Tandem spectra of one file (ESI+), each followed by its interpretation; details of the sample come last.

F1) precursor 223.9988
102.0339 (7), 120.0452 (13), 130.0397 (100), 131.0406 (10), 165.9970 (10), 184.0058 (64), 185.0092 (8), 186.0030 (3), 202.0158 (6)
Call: Tentative formulas, best first: C7H7NNaO4S+ 0.10. RT 24 s.

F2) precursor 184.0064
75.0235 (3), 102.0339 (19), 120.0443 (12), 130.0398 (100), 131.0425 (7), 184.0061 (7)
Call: Composition C7H6NO3S+; not identified further. Much of the strong signal is not assigned to this ion. RT 25 s.

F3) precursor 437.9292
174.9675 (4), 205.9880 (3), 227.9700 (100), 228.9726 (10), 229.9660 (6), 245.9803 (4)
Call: Reads as inorganic or metal-containing ion. (p = 0.80). RT 25 s.

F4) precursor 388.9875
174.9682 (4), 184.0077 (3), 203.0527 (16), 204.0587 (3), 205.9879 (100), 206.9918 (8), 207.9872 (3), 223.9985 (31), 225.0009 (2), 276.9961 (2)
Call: Tentative composition C14H10N2NaO6S2+. (p = 0.57). RT 27 s.
Peaks: 205.9879 C7H5NNaO3S+

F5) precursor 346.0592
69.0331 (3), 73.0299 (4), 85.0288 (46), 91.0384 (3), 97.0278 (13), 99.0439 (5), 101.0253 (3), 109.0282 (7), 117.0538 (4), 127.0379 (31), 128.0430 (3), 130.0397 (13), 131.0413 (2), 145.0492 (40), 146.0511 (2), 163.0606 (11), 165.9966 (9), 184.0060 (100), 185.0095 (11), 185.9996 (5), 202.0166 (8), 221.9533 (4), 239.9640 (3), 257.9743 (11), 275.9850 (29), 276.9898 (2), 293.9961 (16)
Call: Ion C13H16NO8S+, likely [M+H]+ of C13H15NO8S; structure open. (p = 0.83). RT 27 s.
Ranked candidates for C13H15NO8S [M+H]+: 0.15 O=C1c2ccccc2S(=O)(=O)N1C1OC(CO)C(O)C(O)C1O; 0.03 O=S1(=O)N=C(OC2OC(CO)C(O)C(O)C2O)c2ccccc21 (in silico); 0.82 not listed
Peaks: 85.0288 C4H5O2+; 97.0278 C5H5O2+; 99.0439 C5H7O2+; 109.0282 C6H5O2+; 127.0379 C6H7O3+; 145.0492 C6H9O4+; 163.0606 C6H11O5+; 165.9966 C7H4NO2S+; 184.0060 C7H6NO3S+; 202.0166 C7H8NO4S+

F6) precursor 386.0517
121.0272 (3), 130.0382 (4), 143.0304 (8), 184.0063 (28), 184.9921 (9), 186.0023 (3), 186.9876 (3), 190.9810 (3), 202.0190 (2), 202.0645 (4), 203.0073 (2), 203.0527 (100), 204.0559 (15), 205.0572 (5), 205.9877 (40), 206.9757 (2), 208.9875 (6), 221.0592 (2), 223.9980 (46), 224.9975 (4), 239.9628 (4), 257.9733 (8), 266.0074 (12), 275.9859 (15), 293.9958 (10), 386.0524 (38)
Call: Neutral losses: C6H10O5 to 223.9980, C6H12O6 to 205.9877. RT 41 s.

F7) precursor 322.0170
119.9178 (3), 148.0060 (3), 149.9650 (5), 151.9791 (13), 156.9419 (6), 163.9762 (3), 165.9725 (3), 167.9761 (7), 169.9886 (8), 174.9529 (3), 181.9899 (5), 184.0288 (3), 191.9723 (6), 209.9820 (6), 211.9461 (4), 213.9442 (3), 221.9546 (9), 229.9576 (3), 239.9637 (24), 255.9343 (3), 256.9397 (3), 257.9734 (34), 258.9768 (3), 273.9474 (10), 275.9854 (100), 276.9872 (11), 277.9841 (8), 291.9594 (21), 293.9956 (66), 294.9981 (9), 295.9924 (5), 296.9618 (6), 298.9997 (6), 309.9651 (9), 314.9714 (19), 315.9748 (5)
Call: Reads as inorganic or metal-containing ion. (p = 0.80). RT 43 s.

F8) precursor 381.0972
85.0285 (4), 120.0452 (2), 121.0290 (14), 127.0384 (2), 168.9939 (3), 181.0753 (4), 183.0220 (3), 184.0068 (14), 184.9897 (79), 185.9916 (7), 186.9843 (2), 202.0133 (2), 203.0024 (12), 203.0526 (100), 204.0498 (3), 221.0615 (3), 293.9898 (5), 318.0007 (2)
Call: Tentative formulas, best first: C13H21N2O9S+ 0.08. RT 51 s.

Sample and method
Source given for the study: food metagenome
Instrument: maXis
This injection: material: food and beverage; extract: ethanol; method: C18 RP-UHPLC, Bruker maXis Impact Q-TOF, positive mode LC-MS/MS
Study: Global Foodomics dataset 3500
